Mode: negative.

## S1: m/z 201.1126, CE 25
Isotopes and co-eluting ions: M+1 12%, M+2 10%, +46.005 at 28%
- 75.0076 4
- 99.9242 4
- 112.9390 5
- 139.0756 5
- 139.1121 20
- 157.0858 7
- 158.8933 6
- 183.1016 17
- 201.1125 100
Tentatively Sebacic acid, O=C(O)CCCCCCCCC(=O)O or a related isomer (C10H18O4, [M-H]-). Likely class: Fatty Acyls. tR 282 s.
Chance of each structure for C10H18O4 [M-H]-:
Sebacic acid, O=C(O)CCCCCCCCC(=O)O 23%
other 77%
Peak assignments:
139.0756 C8H11O2-
139.1121 C9H15O-
183.1016 C10H15O3-
201.1125 C10H17O4- (precursor)

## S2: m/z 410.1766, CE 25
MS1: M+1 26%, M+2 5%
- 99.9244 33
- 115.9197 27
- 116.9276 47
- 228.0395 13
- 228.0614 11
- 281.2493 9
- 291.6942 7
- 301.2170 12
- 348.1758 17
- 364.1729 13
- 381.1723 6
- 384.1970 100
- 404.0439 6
Likely iron adduct ion: FeC17H37NO4Cl-. tR 284 s.

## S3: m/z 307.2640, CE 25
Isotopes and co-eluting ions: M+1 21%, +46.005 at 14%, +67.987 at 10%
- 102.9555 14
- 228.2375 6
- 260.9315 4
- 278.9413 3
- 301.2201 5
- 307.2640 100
Ion formula probably C20H35O2-. tR 284 s.

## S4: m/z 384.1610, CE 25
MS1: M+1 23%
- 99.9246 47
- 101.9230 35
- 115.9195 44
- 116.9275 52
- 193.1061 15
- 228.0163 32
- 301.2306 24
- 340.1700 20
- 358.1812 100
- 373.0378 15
Likely iron adduct ion: FeC18H32O5-. tR 285 s.

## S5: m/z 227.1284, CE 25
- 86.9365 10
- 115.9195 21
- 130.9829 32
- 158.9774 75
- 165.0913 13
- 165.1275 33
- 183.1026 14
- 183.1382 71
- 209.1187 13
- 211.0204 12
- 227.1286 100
Composition C12H19O4-; not identified further. The spectrum may be mixed. tR 285 s.

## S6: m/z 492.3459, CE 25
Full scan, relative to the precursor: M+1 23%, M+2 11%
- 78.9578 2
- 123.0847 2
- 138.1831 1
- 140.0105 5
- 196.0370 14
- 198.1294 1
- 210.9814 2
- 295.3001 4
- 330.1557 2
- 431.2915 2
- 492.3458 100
Composition C25H51NO6P-; not identified further. Likely class: Glycerophospholipids. A better scan would help confirm this. tR 287 s.
Peak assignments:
196.0370 C5H11NO5P-
198.1294 C14H16N-
295.3001 C20H39O-
431.2915 C23H44O5P-
492.3458 C25H51NO6P- (precursor)

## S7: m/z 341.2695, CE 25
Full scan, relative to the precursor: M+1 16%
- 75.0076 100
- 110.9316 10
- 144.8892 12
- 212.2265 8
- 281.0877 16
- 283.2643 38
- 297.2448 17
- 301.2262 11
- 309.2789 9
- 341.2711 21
Ion formula probably C20H37O4-. A better scan would help confirm this. tR 289 s.

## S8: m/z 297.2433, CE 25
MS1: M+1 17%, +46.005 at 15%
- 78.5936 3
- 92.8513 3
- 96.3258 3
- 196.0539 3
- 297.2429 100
Ion formula probably C18H33O3-. A better scan would help confirm this. tR 290 s.

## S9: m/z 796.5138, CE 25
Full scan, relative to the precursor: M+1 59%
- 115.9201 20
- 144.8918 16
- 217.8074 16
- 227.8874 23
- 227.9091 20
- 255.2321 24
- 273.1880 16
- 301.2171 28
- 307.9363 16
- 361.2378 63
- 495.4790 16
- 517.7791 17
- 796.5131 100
Ion formula probably C43H75NO10P-. tR 291 s.

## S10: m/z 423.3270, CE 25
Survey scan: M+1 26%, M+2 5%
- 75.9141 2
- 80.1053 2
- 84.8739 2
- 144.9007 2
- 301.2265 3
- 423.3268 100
Ion formula probably C29H43O2-. tR 293 s.

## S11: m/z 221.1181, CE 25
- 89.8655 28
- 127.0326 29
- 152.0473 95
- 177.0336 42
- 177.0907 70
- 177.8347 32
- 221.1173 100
Ion formula probably C13H17O3-. A better scan would help confirm this. The spectrum may be mixed. tR 293 s.

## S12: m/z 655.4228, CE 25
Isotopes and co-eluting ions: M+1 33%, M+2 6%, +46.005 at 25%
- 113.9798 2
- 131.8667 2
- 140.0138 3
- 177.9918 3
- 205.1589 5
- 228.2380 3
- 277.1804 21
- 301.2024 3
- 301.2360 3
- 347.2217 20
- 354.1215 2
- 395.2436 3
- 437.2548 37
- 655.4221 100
Tentatively CC(C)(C)c1cc(CCC(=O)OCC(CO)(CO)COC(=O)CCc2cc(C(C)(C)C)c(O)c(C(C)(C)C)c2)cc(C(C)(C)C)c1O or a related isomer (C39H60O8, [M-H]-). Likely class: Benzene and substituted derivatives. tR 297 s.
Chance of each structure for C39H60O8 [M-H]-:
CC(C)(C)c1cc(CCC(=O)OCC(CO)(CO)COC(=O)CCc2cc(C(C)(C)C)c(O)c(C(C)(C)C)c2)cc(C(C)(C)C)c1O 37%
other 63%
Peak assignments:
205.1589 C14H21O-
277.1804 C17H25O3-
301.2024 C16H29O5-
347.2217 C21H31O4-
395.2436 C22H35O6-
437.2548 C24H37O7-
655.4221 C39H59O8- (precursor)

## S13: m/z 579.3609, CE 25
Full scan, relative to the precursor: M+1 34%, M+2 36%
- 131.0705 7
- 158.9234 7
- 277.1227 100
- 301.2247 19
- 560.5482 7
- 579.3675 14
C29H56ClN2O5S-; most likely C29H56N2O5S as [M+Cl]-. No structure assigned. A better scan would help confirm this. tR 300 s.
Chance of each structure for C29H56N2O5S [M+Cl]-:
CCCCCCCCCCCCCCCCCC(=O)SCCNC(=O)CCNC(=O)C(O)C(C)(C)CO (in silico) 18%
other 82%
Peak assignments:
131.0705 C6H11O3-

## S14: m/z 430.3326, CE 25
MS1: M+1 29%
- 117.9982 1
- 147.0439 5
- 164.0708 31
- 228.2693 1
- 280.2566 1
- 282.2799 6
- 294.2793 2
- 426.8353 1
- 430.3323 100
Likely N-Stearoyl phenylalanine, CCCCCCCCCCCCCCCCCC(=O)NC(Cc1ccccc1)C(=O)O or a close isomer (C27H45NO3, [M-H]-). Likely class: Carboxylic acids and derivatives. tR 300 s.
Chance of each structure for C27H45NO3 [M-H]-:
N-Stearoyl phenylalanine, CCCCCCCCCCCCCCCCCC(=O)NC(Cc1ccccc1)C(=O)O 79%
other 21%
Peak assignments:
164.0708 C9H10NO2-
282.2799 C18H36NO-
294.2793 C19H36NO-
430.3323 C27H44NO3- (precursor)

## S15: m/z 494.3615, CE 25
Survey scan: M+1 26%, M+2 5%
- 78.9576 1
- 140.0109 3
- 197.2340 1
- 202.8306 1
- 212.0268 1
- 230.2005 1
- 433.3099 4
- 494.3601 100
Ion formula probably C25H53NO6P-. tR 301 s.

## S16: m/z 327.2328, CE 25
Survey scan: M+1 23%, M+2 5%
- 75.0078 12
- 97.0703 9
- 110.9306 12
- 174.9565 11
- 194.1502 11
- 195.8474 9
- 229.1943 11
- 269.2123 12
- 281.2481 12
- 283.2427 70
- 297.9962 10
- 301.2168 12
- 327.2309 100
Ion formula probably C22H31O2-. May be an in-source fragment. tR 302 s.

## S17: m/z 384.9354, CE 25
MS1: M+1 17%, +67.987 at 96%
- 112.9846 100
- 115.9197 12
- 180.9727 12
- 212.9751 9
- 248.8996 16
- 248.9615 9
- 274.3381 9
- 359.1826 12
Likely salt cluster ion: C6O6F9Na2-. tR 303 s.

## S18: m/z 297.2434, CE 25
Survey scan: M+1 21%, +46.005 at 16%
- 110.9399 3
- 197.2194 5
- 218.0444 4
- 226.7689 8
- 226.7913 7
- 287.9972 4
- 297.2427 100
Ion formula probably C18H33O3-. tR 304 s.

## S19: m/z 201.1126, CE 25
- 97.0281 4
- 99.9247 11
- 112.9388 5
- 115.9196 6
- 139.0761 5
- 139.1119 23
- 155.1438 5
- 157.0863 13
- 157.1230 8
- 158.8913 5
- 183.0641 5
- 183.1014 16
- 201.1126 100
Tentatively Sebacic acid, O=C(O)CCCCCCCCC(=O)O or a related isomer (C10H18O4, [M-H]-). The spectrum may be mixed. tR 305 s.

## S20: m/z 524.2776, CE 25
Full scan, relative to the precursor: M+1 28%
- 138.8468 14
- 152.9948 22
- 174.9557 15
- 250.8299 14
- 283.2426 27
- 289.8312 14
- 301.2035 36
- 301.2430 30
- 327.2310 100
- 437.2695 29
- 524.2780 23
C27H43NO7P-; most likely C27H44NO7P as [M-H]-. No structure assigned. Likely class: Glycerophospholipids. tR 305 s.
Peak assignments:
152.9948 C3H6O5P-
283.2426 C21H31-
301.2035 C19H27NO2-•
327.2310 C15H36O5P-
437.2695 C24H40NO4P-•
524.2780 C27H43NO7P- (precursor)

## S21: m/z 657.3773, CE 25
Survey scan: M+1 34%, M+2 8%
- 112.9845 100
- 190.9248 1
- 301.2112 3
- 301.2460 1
Ion formula probably C31H58N2NaO9S-. This ion alone may not settle the call. tR 306 s.
Peak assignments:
112.9845 C2H2NaO4-

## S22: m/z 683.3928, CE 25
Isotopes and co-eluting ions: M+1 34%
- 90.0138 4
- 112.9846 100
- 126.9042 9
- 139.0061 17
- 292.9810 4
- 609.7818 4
Ion formula probably C33H60N2NaO9S-. This ion alone may not settle the call. tR 307 s.
Peak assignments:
112.9846 C2H2NaO4-
139.0061 C3H7O4S-

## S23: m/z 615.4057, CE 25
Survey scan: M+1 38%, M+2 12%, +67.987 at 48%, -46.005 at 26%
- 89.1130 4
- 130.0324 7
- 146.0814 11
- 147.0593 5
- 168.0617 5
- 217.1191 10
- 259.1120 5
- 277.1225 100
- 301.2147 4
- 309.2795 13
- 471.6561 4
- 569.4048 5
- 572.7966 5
Ion formula probably C32H59N2O7S-. tR 309 s.
Peak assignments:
130.0324 C5H8NOS-
146.0814 C6H12NO3-
147.0593 C5H11N2OS-
217.1191 C9H17N2O4-
309.2795 C20H37O2-

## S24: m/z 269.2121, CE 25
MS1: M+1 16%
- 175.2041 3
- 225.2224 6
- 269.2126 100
Composition C16H29O3-; not identified further. A better scan would help confirm this. tR 311 s.
Peak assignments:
225.2224 C15H29O-
269.2126 C16H29O3- (precursor)

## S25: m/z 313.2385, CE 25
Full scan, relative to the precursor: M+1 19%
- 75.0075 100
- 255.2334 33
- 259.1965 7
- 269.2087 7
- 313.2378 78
C18H33O4-; most likely C18H34O4 as [M-H]-. No structure assigned. tR 311 s.

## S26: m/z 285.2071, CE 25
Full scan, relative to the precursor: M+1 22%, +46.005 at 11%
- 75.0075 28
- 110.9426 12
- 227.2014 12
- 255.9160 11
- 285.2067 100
C16H29O4-; most likely C16H30O4 as [M-H]-. No structure assigned. tR 313 s.

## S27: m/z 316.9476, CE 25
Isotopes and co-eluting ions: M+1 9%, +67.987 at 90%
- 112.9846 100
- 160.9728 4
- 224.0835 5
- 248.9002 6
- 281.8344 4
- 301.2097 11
Likely inorganic or metal-containing ion. tR 317 s.

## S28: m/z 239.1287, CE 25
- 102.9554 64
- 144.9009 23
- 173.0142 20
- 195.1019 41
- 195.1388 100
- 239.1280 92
Composition C13H19O4-; not identified further. A better scan would help confirm this. The spectrum may be mixed. tR 321 s.
Peak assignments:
195.1019 C11H15O3-
195.1388 C12H19O2-
239.1280 C13H19O4- (precursor)

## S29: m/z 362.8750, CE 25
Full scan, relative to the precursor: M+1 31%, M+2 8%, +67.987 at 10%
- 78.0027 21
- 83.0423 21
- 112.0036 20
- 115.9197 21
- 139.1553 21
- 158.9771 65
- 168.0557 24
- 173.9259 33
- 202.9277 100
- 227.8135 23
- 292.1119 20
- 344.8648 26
Likely inorganic or metal-containing ion. A better scan would help confirm this. tR 324 s.

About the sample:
Organism or sample type: Mus musculus
Instrument: Thermo Q Exactive Plus Orbitrap
Treatment: 24 h fasting then N-acetylcysteine
Time: 3 h NAC
Material: liver
Method: negative mode, reversed phase C18
Genotype: wild type
This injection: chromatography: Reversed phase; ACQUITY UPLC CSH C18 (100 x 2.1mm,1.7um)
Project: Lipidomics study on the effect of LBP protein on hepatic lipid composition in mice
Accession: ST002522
